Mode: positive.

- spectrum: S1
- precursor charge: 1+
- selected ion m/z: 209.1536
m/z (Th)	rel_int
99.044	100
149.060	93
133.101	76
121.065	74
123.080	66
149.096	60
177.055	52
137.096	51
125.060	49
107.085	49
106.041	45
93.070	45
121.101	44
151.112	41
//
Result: C13H21O2+; most likely C13H20O2 as [M+H]+. No structure assigned. Confidence 0.84. Retention 2.2 min.
Peak assignments: 93.070 C7H9+ | 99.044 C5H7O2+ | 106.041 C7H6O+• | 107.085 C8H11+ | 121.065 C8H9O+ (C5H12O lost) | 125.060 C7H9O2+ (C6H12 lost) | 137.096 C9H13O+ (C4H8O lost) | 149.096 C10H13O+ (C3H8O lost) | 151.112 C10H15O+ (C3H6O lost)

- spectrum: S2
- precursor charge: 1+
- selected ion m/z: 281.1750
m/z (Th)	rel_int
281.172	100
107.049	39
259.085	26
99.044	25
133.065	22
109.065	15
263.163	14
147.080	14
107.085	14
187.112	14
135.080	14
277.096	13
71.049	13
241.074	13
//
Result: Neutral losses: H2O to 263.163. By mass alone: 107.085 C8H11+. No formula scored well. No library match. Retention 2.5 min.

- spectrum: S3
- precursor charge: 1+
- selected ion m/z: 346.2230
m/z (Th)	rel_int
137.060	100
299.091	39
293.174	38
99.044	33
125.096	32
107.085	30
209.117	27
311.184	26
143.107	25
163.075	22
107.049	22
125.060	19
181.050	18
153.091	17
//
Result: C17H32NO6+; most likely C17H28O6 as [M+NH4]+. No structure assigned. Confidence 0.90. Retention 2.3 min.
Peak assignments: 99.044 C5H7O2+ | 107.049 C7H7O+ | 107.085 C8H11+ | 125.060 C7H9O2+ | 137.060 C8H9O2+ | 143.107 C8H15O2+ | 153.091 C9H13O2+ | 163.075 C10H11O2+ | 181.050 C9H9O4+ | 293.174 C17H25O4+ (2 H2O + NH3 lost) | 311.184 C17H27O5+ (H2O + NH3 lost)

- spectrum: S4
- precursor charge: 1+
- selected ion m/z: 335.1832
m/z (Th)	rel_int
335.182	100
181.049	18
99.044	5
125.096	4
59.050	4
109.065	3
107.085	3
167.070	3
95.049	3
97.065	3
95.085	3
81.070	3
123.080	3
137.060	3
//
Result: C17H28NaO5+; most likely C17H28O5 as [M+Na]+. No structure assigned. This scan alone may not settle the call. Confidence 0.86. Retention 2.5 min.
Peak assignments: 59.050 C3H7O+ | 81.070 C6H9+ | 95.049 C6H7O+ | 95.085 C7H11+ | 97.065 C6H9O+ | 99.044 C5H7O2+ | 107.085 C8H11+ | 109.065 C7H9O+ | 137.060 C8H9O2+ | 167.070 C9H11O3+ | 181.049 C9H9O4+ | 335.182 C17H28NaO5+ (precursor)

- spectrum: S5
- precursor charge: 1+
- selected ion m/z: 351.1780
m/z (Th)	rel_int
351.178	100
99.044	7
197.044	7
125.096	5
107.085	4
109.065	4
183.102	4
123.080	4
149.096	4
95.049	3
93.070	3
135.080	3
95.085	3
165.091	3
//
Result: C17H28NaO6+; most likely C17H28O6 as [M+Na]+. No structure assigned. This scan alone may not settle the call. Confidence 0.73. Retention 2.2 min.
Peak assignments: 93.070 C7H9+ | 95.049 C6H7O+ | 95.085 C7H11+ | 99.044 C5H7O2+ | 107.085 C8H11+ | 109.065 C7H9O+ | 149.096 C10H13O+ | 165.091 C10H13O2+ | 183.102 C10H15O3+ | 197.044 C9H9O5+ | 351.178 C17H28NaO6+ (precursor)

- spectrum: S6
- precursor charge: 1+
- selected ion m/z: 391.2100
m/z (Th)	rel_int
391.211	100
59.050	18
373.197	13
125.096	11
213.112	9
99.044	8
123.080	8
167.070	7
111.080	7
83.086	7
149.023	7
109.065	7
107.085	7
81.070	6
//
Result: Tentative composition C22H31O6+. This scan alone may not settle the call. Confidence 0.76. Retention 2.6 min.
Peak assignments: 59.050 C3H7O+ | 81.070 C6H9+ | 83.086 C6H11+ | 99.044 C5H7O2+ | 107.085 C8H11+ | 109.065 C7H9O+ | 111.080 C7H11O+ | 149.023 C8H5O3+ | 167.070 C9H11O3+ | 213.112 C11H17O4+ | 391.211 C22H31O6+ (precursor)

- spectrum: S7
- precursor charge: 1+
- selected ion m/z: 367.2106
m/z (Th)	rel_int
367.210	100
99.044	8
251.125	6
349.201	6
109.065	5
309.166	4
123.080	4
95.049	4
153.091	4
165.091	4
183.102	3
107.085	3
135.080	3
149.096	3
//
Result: Tentatively the lipid FA 18:2;O4 (C18H32O6, [M+Na]+). Confidence 0.56. Retention 2.3 min.
Peak assignments: 95.049 C6H7O+ | 99.044 C5H7O2+ | 107.085 C8H11+ | 109.065 C7H9O+ | 149.096 C10H13O+ | 153.091 C9H13O2+ | 165.091 C10H13O2+ | 183.102 C10H15O3+ | 251.125 C12H20NaO4+ | 309.166 C15H26NaO5+ (C3H6O lost) | 349.201 C18H30NaO5+ (H2O lost) | 367.210 C18H32NaO6+ (precursor)

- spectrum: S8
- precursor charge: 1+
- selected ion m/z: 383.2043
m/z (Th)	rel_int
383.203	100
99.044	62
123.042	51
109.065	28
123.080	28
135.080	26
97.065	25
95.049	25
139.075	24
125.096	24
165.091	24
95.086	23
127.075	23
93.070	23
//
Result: By mass alone: 95.086 C7H11+, 93.070 C7H9+. Formula candidates: C18H32NaO7+ (96% of fragment height). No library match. Retention 2.6 min.

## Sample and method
Organism or sample type: Homo sapiens
Instrument: Q Exactive
This injection: extract: ethanol-water (9:1); material: oral cavity swab; time: day 6; method: C18 reverse phase, positive ESI, Q Exactive
